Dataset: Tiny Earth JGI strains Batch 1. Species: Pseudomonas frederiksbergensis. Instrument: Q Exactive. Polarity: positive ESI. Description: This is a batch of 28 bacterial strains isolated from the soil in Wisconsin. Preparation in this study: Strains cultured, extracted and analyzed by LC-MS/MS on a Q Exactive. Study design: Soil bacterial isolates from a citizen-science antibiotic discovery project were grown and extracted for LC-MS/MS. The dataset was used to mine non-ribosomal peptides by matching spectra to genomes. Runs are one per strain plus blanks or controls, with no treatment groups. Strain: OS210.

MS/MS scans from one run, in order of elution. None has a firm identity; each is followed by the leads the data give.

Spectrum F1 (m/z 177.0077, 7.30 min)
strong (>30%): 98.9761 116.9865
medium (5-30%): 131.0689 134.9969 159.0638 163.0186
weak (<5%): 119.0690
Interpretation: Likely calcium adduct ion: CaC4H9O5+.

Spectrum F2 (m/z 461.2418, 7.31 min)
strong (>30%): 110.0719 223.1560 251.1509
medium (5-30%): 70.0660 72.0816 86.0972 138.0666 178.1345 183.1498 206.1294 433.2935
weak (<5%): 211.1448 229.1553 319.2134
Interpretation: Fragments with one fitting formula: 138.0666 C6H8N3O+, 110.0719 C5H8N3+, 86.0972 C5H12N+.

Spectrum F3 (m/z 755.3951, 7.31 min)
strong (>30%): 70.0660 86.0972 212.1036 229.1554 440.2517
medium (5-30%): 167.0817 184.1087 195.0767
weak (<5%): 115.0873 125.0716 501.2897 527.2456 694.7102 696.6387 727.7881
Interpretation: Peaks explained: 229.1554 C11H21N2O3+, 212.1036 C9H14N3O3+, 184.1087 C8H14N3O2+, 167.0817 C8H11N2O2+, 86.0972 C5H12N+, 70.0660 C4H8N+. C33H55N8O12+; most likely C33H54N8O12 as [M+H]+. No structure assigned.

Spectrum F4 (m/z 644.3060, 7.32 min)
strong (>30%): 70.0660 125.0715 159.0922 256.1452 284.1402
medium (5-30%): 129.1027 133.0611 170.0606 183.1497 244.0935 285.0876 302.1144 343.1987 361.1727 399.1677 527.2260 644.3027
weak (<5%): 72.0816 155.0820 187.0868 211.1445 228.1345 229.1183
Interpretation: Fragment formulas: 256.1452 C15H18N3O+, 125.0715 C6H9N2O+, 70.0660 C4H8N+. C30H42N7O9+; most likely C30H41N7O9 as [M+H]+. No structure assigned.
Candidates for C30H41N7O9 [M+H]+, with the chance of each: CC(C)C(NC(=O)C(CCC(N)=O)NC(=O)C(CC(=O)O)NC(=O)C(Cc1c[nH]c2ccccc12)NC(=O)C1CCCN1)C(=O)O (in silico): 19%; other: 81%

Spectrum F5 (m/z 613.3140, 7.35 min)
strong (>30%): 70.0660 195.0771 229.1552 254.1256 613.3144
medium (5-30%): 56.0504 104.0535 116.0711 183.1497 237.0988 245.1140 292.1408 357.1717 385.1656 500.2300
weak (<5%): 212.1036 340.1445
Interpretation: Fragments: 229.1552 C11H21N2O3+, 70.0660 C4H8N+. Best ion formula, uncertain: C26H45N8O7S+.

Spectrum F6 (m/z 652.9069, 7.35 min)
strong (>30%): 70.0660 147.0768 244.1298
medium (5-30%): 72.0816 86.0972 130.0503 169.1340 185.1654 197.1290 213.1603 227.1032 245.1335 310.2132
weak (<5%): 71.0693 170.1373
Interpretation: Fragments with one fitting formula: 169.1340 C9H17N2O+, 147.0768 C5H11N2O3+, 130.0503 C5H8NO3+, 86.0972 C5H12N+.

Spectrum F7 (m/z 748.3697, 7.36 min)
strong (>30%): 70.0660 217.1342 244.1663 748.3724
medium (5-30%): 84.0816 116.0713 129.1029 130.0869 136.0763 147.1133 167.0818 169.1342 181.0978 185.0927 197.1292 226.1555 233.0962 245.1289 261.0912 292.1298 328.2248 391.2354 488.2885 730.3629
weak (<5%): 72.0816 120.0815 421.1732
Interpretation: C35H54N7O9S+; most likely C35H53N7O9S as [M+H]+. No structure assigned.
Candidates for C35H53N7O9S [M+H]+, with the chance of each: CSCCC(NC(=O)C(N)CCC(=O)O)C(=O)N1CCCC1C(=O)NC(Cc1ccccc1)C(=O)N1CCCC1C(=O)NC(CCCCN)C(=O)O: 49%; other: 51%

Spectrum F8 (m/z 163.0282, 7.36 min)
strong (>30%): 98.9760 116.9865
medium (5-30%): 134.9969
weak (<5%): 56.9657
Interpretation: Likely inorganic or metal-containing ion.

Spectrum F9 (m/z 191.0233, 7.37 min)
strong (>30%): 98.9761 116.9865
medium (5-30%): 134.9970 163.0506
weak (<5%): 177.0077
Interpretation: Likely calcium adduct ion: CaC5H11O5+.

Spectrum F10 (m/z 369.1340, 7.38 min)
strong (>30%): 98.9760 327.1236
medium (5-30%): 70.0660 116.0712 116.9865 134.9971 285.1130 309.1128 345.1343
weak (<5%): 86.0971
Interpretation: Mass differences fit C2H2O to 327.1236, C2H4O2 to 309.1128. Fragments with one fitting formula: 116.0712 C5H10NO2+.

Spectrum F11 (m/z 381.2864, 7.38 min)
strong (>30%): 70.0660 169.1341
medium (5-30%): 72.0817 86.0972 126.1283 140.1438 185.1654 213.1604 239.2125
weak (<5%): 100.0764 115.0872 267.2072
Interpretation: Fragments with one fitting formula: 169.1341 C9H17N2O+, 140.1438 C9H18N+, 126.1283 C8H16N+, 86.0972 C5H12N+.

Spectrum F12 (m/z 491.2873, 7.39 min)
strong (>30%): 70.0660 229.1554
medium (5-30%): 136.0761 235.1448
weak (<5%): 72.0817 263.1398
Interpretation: Best ion formula, uncertain: C25H39N4O6+.

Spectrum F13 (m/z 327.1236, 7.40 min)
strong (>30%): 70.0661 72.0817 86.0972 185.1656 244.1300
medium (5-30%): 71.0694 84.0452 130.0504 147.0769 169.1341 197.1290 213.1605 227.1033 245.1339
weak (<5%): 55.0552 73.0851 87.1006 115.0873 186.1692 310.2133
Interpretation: Fragments with one fitting formula: 169.1341 C9H17N2O+, 147.0769 C5H11N2O3+, 130.0504 C5H8NO3+, 86.0972 C5H12N+.

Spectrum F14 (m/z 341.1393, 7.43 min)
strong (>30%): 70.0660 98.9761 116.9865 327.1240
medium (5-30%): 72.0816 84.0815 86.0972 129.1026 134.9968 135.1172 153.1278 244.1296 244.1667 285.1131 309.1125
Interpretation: Mass differences fit CH4O to 309.1125. Fragments with one fitting formula: 153.1278 C10H17O+, 135.1172 C10H15+, 129.1026 C6H13N2O+, 86.0972 C5H12N+, 84.0815 C5H10N+.

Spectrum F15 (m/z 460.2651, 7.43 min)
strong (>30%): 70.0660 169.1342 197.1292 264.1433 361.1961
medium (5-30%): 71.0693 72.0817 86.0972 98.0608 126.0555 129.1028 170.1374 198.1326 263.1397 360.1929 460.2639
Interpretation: C24H35N4O5+; most likely C24H34N4O5 as [M+H]+. No structure assigned. The selected precursor is its M+1 isotope peak.

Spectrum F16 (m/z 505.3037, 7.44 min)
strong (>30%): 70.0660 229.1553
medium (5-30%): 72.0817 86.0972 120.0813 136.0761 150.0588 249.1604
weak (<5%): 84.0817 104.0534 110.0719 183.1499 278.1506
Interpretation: [M+H]+ of C26H40N4O6; a weak lead is CCC(C)C(NC(=O)C1CCCN1C(=O)C(NC(=O)C(N)Cc1ccc(O)cc1)C(C)CC)C(=O)O or something close to it. This scan alone may not settle the call.

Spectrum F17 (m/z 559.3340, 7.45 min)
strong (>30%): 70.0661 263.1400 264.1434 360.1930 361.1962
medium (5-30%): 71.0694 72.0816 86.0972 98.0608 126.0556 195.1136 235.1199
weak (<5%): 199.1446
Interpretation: [M+H]+ of C29H43N5O6; a weak lead is CC(C)C(N)C(=O)NC(C(=O)N1CCCC1C(=O)N1CCCC1C(=O)NC(Cc1ccccc1)C(=O)O)C(C)C or something close to it. Likely class: Polypeptides. The selected precursor is its M+1 isotope peak.

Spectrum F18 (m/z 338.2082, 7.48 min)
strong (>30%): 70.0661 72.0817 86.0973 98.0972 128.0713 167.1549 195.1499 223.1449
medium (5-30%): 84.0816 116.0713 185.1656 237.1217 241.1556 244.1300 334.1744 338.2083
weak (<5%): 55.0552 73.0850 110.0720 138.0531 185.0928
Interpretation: C17H28N3O4+; most likely C17H27N3O4 as [M+H]+. No structure assigned. Likely class: Carboxylic acids and derivatives. This scan alone may not settle the call.

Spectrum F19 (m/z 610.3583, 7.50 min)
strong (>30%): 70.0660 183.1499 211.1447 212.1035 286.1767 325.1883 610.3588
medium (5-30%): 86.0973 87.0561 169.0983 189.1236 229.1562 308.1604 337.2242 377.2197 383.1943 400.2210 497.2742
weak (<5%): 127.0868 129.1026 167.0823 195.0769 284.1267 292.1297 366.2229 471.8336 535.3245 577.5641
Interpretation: Fragment formulas: 286.1767 C13H24N3O4+, 211.1447 C11H19N2O2+, 183.1499 C10H19N2O+, 70.0660 C4H8N+. [M+H]+ of C28H47N7O8; a weak lead is CCC(C)C(N)C(=O)N1CCCC1C(=O)NC(CC(N)=O)C(=O)N1CCCC1C(=O)NC(C(=O)NCC(=O)O)C(C)CC or something close to it.
